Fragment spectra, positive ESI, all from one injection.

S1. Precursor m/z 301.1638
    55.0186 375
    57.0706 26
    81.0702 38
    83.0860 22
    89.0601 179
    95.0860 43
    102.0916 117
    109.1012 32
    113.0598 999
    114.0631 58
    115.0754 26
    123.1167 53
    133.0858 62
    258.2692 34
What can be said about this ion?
By mass alone: 133.0858 C6H13O3+, 123.1167 C9H15+, 113.0598 C6H9O2+, 102.0916 C5H12NO+, 89.0601 C4H9O2+. Possible markers: 89.0601 (polyethylene glycol unit). Formula: undetermined. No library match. Eluted at 15.8 min.

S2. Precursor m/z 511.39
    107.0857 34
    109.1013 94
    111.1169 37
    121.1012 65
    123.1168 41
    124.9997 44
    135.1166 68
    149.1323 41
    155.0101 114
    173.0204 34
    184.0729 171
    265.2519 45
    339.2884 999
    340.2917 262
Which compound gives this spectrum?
By mass alone: 121.1012 C9H13+, 109.1013 C8H13+. Formula: undetermined. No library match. Eluted at 15.8 min.

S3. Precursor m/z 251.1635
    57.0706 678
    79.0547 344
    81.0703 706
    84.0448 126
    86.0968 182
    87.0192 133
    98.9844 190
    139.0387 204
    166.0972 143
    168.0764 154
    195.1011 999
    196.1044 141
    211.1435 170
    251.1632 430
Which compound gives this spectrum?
By mass alone: 86.0968 C5H12N+, 81.0703 C6H9+, 79.0547 C6H7+, 57.0706 C4H9+. Possible markers: 86.0968 (leucine or isoleucine immonium). Formula: undetermined. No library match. Eluted at 15.8 min.

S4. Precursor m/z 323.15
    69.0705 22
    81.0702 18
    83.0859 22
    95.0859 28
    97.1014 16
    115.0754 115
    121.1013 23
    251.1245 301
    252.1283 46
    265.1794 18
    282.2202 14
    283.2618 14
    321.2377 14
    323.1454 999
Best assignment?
By mass alone: 121.1013 C9H13+, 115.0754 C6H11O2+, 97.1014 C7H13+, 95.0859 C7H11+, 83.0859 C6H11+, 81.0702 C6H9+, 69.0705 C5H9+. Formula: undetermined. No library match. Eluted at 15.8 min.

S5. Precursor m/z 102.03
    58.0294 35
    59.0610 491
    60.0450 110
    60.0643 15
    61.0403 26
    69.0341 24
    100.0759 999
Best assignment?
Formula: undetermined. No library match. Eluted at 15.9 min.

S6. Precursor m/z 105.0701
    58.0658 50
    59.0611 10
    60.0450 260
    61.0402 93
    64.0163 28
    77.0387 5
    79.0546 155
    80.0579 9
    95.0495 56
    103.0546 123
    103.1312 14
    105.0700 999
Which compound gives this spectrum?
By mass alone: 103.0546 C8H7+, 79.0546 C6H7+. Formula: undetermined. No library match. Eluted at 15.9 min.

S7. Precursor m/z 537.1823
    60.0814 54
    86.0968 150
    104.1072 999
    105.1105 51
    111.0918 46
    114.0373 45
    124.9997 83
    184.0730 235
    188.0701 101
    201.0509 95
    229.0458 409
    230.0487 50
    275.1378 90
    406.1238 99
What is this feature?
By mass alone: 104.1072 C5H14NO+, 86.0968 C5H12N+, 60.0814 C3H10N+. Possible markers: 104.1072 (choline). Formula: undetermined. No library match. Eluted at 15.9 min.

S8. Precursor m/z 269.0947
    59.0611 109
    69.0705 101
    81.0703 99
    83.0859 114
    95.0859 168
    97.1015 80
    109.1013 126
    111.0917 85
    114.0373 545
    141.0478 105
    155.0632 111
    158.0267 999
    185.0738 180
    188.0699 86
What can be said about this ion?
By mass alone: 111.0917 C6H11N2+, 109.1013 C8H13+, 97.1015 C7H13+, 95.0859 C7H11+, 83.0859 C6H11+, 81.0703 C6H9+, 69.0705 C5H9+, 59.0611 C2H7N2+. Formula: undetermined. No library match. Eluted at 15.9 min.

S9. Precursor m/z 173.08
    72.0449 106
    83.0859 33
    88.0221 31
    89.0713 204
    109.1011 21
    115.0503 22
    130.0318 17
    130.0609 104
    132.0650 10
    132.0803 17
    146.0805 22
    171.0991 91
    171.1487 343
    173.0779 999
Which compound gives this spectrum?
By mass alone: 115.0503 C4H7N2O2+, 83.0859 C6H11+. Formula: undetermined. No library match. Eluted at 16.0 min.

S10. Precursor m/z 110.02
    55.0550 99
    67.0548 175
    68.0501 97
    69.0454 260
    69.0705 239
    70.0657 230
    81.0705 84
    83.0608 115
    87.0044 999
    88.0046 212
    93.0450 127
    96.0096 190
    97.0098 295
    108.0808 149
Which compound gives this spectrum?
Formula: undetermined. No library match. Eluted at 16.0 min.

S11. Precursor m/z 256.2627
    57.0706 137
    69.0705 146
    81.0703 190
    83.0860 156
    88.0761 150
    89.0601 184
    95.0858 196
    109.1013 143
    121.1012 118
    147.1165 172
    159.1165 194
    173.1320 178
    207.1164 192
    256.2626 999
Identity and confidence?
By mass alone: 88.0761 C4H10NO+, 83.0860 C6H11+, 69.0705 C5H9+. Formula: undetermined. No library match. Eluted at 16.0 min.

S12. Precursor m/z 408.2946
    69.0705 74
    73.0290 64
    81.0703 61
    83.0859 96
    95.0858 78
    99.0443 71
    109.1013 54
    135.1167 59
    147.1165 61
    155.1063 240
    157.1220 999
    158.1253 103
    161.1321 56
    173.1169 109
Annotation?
By mass alone: 109.1013 C8H13+, 99.0443 C5H7O2+, 95.0858 C7H11+, 83.0859 C6H11+, 81.0703 C6H9+, 73.0290 C3H5O2+, 69.0705 C5H9+. Formula: undetermined. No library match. Eluted at 16.0 min.

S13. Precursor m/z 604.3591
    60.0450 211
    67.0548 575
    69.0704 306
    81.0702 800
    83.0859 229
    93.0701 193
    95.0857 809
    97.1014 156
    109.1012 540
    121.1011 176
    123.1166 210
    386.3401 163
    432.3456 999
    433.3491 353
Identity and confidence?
By mass alone: 121.1011 C9H13+, 109.1012 C8H13+, 97.1014 C7H13+, 95.0857 C7H11+, 93.0701 C7H9+, 83.0859 C6H11+, 81.0702 C6H9+, 69.0704 C5H9+, 67.0548 C5H7+, 60.0450 C2H6NO+. Formula: undetermined. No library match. Eluted at 16.1 min.

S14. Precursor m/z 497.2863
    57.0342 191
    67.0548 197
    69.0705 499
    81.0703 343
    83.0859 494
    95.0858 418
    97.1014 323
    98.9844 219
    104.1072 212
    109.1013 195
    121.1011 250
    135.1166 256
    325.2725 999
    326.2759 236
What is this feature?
By mass alone: 121.1011 C9H13+, 109.1013 C8H13+, 104.1072 C5H14NO+, 97.1014 C7H13+, 95.0858 C7H11+, 83.0859 C6H11+, 81.0703 C6H9+, 69.0705 C5H9+, 67.0548 C5H7+. Possible markers: 104.1072 (choline). Formula: undetermined. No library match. Eluted at 16.1 min.

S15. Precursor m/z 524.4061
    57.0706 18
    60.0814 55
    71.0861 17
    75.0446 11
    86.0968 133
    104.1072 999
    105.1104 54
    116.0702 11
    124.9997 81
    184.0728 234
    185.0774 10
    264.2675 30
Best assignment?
By mass alone: 104.1072 C5H14NO+, 86.0968 C5H12N+, 60.0814 C3H10N+. Possible markers: 104.1072 (choline). Formula: undetermined. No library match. Eluted at 16.1 min.

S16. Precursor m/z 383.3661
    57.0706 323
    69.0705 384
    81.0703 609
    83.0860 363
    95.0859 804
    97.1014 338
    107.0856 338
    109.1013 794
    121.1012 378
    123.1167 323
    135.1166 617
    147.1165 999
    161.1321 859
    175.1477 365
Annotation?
By mass alone: 123.1167 C9H15+, 121.1012 C9H13+, 109.1013 C8H13+, 107.0856 C8H11+, 97.1014 C7H13+, 95.0859 C7H11+, 83.0860 C6H11+, 81.0703 C6H9+, 69.0705 C5H9+. Formula: undetermined. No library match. Eluted at 16.1 min.

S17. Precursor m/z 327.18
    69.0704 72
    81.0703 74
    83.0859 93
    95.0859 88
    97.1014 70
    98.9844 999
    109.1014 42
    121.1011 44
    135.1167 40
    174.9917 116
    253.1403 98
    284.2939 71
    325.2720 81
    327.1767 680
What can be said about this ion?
By mass alone: 97.1014 C7H13+, 95.0859 C7H11+, 83.0859 C6H11+, 81.0703 C6H9+, 69.0704 C5H9+. Formula: undetermined. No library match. Eluted at 16.1 min.

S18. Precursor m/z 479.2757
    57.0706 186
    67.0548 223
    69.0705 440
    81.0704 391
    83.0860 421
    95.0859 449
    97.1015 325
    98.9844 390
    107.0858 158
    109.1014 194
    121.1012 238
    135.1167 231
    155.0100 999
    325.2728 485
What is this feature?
By mass alone: 135.1167 C10H15+, 121.1012 C9H13+, 109.1014 C8H13+, 107.0858 C8H11+, 97.1015 C7H13+, 95.0859 C7H11+, 83.0860 C6H11+, 81.0704 C6H9+, 69.0705 C5H9+, 67.0548 C5H7+. Formula: undetermined. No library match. Eluted at 16.2 min.

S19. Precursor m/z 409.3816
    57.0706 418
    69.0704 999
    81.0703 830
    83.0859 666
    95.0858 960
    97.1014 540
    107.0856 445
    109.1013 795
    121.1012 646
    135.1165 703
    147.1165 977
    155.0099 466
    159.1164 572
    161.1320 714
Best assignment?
By mass alone: 121.1012 C9H13+, 109.1013 C8H13+, 107.0856 C8H11+, 97.1014 C7H13+, 95.0858 C7H11+, 83.0859 C6H11+, 81.0703 C6H9+, 69.0704 C5H9+. Formula: undetermined. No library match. Eluted at 16.2 min.

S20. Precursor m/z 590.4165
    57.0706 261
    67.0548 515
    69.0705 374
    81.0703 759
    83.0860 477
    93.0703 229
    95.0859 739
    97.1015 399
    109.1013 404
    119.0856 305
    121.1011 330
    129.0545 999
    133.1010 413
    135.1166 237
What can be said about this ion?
By mass alone: 133.1010 C10H13+, 129.0545 C6H9O3+, 121.1011 C9H13+, 119.0856 C9H11+, 109.1013 C8H13+, 97.1015 C7H13+, 95.0859 C7H11+, 93.0703 C7H9+, 83.0860 C6H11+, 81.0703 C6H9+, 69.0705 C5H9+, 67.0548 C5H7+. Formula: undetermined. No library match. Eluted at 16.2 min.

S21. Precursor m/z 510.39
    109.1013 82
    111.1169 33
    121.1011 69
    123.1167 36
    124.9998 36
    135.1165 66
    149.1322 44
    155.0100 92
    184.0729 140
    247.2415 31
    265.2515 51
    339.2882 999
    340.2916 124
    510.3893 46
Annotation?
By mass alone: 121.1011 C9H13+, 109.1013 C8H13+. Formula: undetermined. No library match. Eluted at 16.2 min.

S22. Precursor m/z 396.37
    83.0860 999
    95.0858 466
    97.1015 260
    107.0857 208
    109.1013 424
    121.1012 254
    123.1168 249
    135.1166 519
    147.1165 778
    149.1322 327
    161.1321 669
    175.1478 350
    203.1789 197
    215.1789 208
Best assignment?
By mass alone: 123.1168 C9H15+, 121.1012 C9H13+, 109.1013 C8H13+, 107.0857 C8H11+, 97.1015 C7H13+, 95.0858 C7H11+, 83.0860 C6H11+. Formula: undetermined. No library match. Eluted at 16.4 min.

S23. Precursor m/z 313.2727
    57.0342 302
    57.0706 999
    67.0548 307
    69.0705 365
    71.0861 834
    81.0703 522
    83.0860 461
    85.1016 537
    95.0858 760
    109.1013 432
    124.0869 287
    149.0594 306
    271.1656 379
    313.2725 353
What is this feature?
By mass alone: 124.0869 C6H10N3+, 109.1013 C8H13+, 95.0858 C7H11+, 85.1016 C6H13+, 83.0860 C6H11+, 81.0703 C6H9+, 71.0861 C5H11+, 69.0705 C5H9+, 67.0548 C5H7+. Formula: undetermined. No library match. Eluted at 16.4 min.

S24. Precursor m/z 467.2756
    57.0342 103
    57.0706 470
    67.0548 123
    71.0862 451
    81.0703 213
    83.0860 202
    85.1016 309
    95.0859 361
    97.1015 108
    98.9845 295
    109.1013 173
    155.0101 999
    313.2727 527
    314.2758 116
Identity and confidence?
By mass alone: 109.1013 C8H13+, 97.1015 C7H13+, 95.0859 C7H11+, 85.1016 C6H13+, 83.0860 C6H11+, 81.0703 C6H9+, 71.0862 C5H11+, 67.0548 C5H7+, 57.0342 C3H5O+. Formula: undetermined. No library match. Eluted at 16.4 min.

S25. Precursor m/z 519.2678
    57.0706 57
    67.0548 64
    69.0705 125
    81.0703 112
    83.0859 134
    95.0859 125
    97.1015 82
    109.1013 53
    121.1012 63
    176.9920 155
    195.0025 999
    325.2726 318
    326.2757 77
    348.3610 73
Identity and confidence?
By mass alone: 121.1012 C9H13+, 109.1013 C8H13+, 97.1015 C7H13+, 95.0859 C7H11+, 83.0859 C6H11+, 81.0703 C6H9+, 69.0705 C5H9+, 67.0548 C5H7+. Formula: undetermined. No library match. Eluted at 16.4 min.

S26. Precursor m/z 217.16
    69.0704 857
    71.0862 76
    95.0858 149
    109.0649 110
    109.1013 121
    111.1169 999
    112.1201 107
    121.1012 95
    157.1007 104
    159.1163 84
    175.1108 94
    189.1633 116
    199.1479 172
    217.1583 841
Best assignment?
By mass alone: 121.1012 C9H13+, 111.1169 C8H15+, 109.1013 C8H13+, 109.0649 C7H9O+, 95.0858 C7H11+, 71.0862 C5H11+, 69.0704 C5H9+. Formula: undetermined. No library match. Eluted at 16.4 min.

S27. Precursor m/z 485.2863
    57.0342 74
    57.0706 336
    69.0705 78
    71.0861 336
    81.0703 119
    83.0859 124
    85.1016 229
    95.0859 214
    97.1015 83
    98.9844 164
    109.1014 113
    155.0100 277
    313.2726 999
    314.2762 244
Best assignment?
By mass alone: 109.1014 C8H13+, 97.1015 C7H13+, 95.0859 C7H11+, 85.1016 C6H13+, 83.0859 C6H11+, 81.0703 C6H9+, 71.0861 C5H11+, 69.0705 C5H9+. Formula: undetermined. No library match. Eluted at 16.4 min.

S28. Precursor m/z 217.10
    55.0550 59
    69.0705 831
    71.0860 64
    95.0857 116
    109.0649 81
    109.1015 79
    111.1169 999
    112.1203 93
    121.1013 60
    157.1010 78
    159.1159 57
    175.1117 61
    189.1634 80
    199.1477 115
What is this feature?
By mass alone: 121.1013 C9H13+, 111.1169 C8H15+, 109.1015 C8H13+, 109.0649 C7H9O+, 95.0857 C7H11+, 71.0860 C5H11+, 69.0705 C5H9+. Formula: undetermined. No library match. Eluted at 16.4 min.

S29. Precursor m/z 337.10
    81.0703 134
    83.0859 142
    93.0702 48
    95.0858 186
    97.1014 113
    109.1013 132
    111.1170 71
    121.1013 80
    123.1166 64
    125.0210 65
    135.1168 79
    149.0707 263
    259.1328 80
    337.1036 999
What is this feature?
By mass alone: 135.1168 C10H15+, 121.1013 C9H13+, 111.1170 C8H15+, 109.1013 C8H13+, 97.1014 C7H13+, 95.0858 C7H11+, 93.0702 C7H9+, 83.0859 C6H11+, 81.0703 C6H9+. Formula: undetermined. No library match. Eluted at 16.4 min.

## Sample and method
Sample origin: Nostoc punctiforme
Instrument: Q Exactive
Preparation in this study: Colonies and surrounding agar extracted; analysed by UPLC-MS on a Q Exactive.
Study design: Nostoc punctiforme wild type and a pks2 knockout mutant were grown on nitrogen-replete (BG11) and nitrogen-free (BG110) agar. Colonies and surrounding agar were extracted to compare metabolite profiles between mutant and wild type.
Sample: genotype: pks2 knockout; medium: BG11 agar (with nitrogen); strain: ATCC 29133 (PCC 73102); extract: colony and surrounding agar
Study: Nostoc punctiforme ATCC 29133
Repository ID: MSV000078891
